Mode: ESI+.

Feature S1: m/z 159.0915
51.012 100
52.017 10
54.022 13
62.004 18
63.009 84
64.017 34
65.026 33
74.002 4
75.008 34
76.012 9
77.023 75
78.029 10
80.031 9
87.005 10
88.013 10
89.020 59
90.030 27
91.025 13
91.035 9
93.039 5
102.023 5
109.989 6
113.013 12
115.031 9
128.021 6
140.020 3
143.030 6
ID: Ion formula probably C10H11N2+. Some main peaks are unassigned, so the spectrum may be mixed. It comes off at 74 s.

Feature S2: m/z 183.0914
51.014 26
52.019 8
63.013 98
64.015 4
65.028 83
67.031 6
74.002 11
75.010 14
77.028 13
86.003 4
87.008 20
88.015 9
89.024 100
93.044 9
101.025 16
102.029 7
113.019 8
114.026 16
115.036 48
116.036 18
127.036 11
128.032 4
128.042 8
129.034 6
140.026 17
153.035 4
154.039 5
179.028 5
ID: Ion formula probably C12H11N2+. This scan alone may not settle the call. Some main peaks are unassigned, so the spectrum may be mixed. It comes off at 67 s.

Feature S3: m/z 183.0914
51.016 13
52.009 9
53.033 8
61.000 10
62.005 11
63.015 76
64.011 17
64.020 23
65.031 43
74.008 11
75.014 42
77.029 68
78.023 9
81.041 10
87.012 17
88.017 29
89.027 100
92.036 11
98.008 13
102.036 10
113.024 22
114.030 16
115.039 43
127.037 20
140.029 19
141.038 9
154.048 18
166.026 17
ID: Ion formula probably C12H11N2+. This scan alone may not settle the call. Some main peaks are unassigned, so the spectrum may be mixed. It comes off at 67 s.

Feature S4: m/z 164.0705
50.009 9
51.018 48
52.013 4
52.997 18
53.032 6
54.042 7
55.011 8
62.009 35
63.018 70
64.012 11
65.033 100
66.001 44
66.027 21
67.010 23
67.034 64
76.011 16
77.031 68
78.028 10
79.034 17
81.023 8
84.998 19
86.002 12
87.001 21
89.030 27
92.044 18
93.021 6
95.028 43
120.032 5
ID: Ion formula probably C9H10NO2+. This scan alone may not settle the call. Some main peaks are unassigned, so the spectrum may be mixed. It comes off at 66 s.

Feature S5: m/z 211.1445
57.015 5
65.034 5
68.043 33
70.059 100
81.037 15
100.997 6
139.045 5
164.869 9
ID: Ion formula C11H19N2O2+; adduct and structure open. This scan alone may not settle the call. Some main peaks are unassigned, so the spectrum may be mixed. It comes off at 73 s.

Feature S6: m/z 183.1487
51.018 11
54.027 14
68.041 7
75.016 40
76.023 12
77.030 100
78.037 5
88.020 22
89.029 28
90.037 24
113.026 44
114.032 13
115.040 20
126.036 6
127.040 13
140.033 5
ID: Ion formula probably C10H19N2O+. This scan alone may not settle the call. Some main peaks are unassigned, so the spectrum may be mixed. It comes off at 70 s.

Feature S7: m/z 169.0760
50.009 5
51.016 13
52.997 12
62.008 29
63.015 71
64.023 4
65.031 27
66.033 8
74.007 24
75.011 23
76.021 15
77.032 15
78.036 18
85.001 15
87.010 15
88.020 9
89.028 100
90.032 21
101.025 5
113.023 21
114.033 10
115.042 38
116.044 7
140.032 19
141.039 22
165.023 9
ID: Ion formula C11H9N2+; adduct and structure open. This scan alone may not settle the call. Some main peaks are unassigned, so the spectrum may be mixed. It comes off at 65 s.

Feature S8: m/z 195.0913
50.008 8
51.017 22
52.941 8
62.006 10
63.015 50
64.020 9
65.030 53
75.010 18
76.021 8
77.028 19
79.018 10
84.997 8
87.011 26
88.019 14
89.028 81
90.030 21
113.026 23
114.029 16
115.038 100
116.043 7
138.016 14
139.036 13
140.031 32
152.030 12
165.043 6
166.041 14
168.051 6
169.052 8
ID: Ion formula C13H11N2+; adduct and structure open. This scan alone may not settle the call. Some main peaks are unassigned, so the spectrum may be mixed. It comes off at 67 s.

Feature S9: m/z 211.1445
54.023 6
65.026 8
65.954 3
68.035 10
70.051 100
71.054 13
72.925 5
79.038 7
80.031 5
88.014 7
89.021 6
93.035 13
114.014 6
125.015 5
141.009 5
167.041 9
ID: Ion formula probably C11H19N2O2+. This scan alone may not settle the call. It comes off at 74 s.

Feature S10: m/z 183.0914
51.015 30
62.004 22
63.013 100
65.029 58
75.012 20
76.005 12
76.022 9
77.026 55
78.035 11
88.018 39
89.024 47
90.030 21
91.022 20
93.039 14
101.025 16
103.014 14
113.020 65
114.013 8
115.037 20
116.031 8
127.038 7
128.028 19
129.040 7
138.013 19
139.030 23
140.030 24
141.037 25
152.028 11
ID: Ion formula probably C12H11N2+. This scan alone may not settle the call. Some main peaks are unassigned, so the spectrum may be mixed. It comes off at 68 s.

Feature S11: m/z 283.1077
55.011 4
63.015 3
65.031 3
75.012 4
89.030 8
113.024 16 C5H5O3+
114.019 5 C4H4NO3+
115.040 21
117.040 5
140.032 100 C6H6NO3+
141.037 22
166.034 9
167.038 10
168.046 9
169.054 8
191.046 3
205.054 8
206.061 8 C14H8NO+ (C2H7NO2 lost)
216.039 4
ID: Likely formula C16H14N2O3 ([M+H]+, ion C16H15N2O3+). Class: Harmala alkaloids. This scan alone may not settle the call. It comes off at 68 s.

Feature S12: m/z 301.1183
51.014 3
65.032 7
113.023 9 C5H5O3+
114.029 7
115.014 3
115.039 17 C5H7O3+
116.042 4
117.041 3
140.033 100 C6H6NO3+
141.038 11
143.048 4
152.040 5
154.044 4
166.039 6
167.041 34
168.047 18
169.055 23
177.041 3
193.055 4
205.053 5
206.059 13 C14H8NO+ (C2H9NO3 lost)
207.065 4 C11H11O4+ (C5H6N2 lost)
ID: Likely formula C16H16N2O4 ([M+H]+, ion C16H17N2O4+). Class: Harmala alkaloids. This scan alone may not settle the call. It comes off at 65 s.
Structure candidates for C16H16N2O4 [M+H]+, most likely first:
- 3,4,5-trihydroxy-1-(9H-pyrido[3,4-b]indol-1-yl)pentan-1-one, O=C(CC(O)C(O)CO)c1nccc2c1[nH]c1ccccc12, p=42%
- not listed, p=58%

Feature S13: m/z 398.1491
55.019 5 C3H3O+
57.035 4 C3H5O+
65.039 4 C5H5+
68.057 4
74.006 3
80.025 4
80.051 4 C5H6N+
92.027 4
93.036 3
93.074 4
106.068 3
107.038 13
108.047 5 C3H10NOS+
109.052 10
119.038 3
125.006 5 C6H5OS+
134.049 100
135.053 7
146.072 3
150.001 5 C7H4NOS+
152.061 5
165.026 9
173.088 4
182.053 17
183.052 6 C6H7N4O3+
184.046 3
273.044 5
ID: Likely formula C16H23N5O5S ([M+H]+, ion C16H24N5O5S+). Class: Purine nucleosides. It comes off at 73 s.
Structure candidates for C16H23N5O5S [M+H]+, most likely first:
- 2-Methylthioribosyl-trans-zeatin, CSc1nc(NCC=C(C)CO)c2ncn(C3OC(CO)C(O)C3O)c2n1, p=14%
- C=C(C)CC(O)Nc1nc(SC)nc2c1ncn2C1OC(CO)C(O)C1O, p=4%
- not listed, p=82%

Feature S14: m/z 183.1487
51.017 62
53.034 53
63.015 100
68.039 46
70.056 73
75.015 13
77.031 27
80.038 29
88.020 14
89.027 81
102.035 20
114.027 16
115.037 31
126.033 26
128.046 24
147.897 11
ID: Ion formula probably C10H19N2O+. This scan alone may not settle the call. Some main peaks are unassigned, so the spectrum may be mixed. It comes off at 70 s.

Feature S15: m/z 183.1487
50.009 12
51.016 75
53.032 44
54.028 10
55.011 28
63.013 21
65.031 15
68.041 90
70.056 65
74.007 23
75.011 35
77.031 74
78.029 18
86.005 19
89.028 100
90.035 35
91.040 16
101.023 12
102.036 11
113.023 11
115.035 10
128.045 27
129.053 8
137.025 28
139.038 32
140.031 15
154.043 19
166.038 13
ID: Ion formula probably C10H19N2O+. This scan alone may not settle the call. Some main peaks are unassigned, so the spectrum may be mixed. It comes off at 71 s.

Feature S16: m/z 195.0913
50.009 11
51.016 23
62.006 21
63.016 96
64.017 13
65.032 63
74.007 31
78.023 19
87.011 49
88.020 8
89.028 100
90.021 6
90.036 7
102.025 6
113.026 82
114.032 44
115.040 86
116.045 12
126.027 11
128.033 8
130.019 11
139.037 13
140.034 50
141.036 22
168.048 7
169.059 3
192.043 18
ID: Ion formula C13H11N2+; adduct and structure open. This scan alone may not settle the call. Some main peaks are unassigned, so the spectrum may be mixed. It comes off at 67 s.

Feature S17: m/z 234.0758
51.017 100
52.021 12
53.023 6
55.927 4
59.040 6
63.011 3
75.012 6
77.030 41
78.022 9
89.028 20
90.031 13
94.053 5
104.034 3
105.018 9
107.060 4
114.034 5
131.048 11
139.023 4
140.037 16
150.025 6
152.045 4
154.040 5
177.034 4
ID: Ion formula C12H12NO4+; adduct and structure open. This scan alone may not settle the call. Some main peaks are unassigned, so the spectrum may be mixed. It comes off at 68 s.

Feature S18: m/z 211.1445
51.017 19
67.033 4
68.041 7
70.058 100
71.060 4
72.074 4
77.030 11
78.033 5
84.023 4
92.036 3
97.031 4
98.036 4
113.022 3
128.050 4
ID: Ion formula probably C11H19N2O2+. This scan alone may not settle the call. Some main peaks are unassigned, so the spectrum may be mixed. It comes off at 70 s.

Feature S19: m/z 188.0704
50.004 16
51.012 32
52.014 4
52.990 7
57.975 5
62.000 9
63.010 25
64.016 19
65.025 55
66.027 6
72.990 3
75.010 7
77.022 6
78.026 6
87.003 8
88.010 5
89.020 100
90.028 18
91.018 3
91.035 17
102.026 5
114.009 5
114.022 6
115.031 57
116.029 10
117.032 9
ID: Ion formula C11H10NO2+; adduct and structure open. This scan alone may not settle the call. Some main peaks are unassigned, so the spectrum may be mixed. It comes off at 75 s.

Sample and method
Source: Antarctic bacteria
Mass spectrometer: Agilent QTOF
Preparation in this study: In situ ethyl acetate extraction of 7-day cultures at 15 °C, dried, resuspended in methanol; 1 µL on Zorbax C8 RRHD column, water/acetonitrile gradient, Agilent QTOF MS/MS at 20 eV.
Sample: medium: YES
Project: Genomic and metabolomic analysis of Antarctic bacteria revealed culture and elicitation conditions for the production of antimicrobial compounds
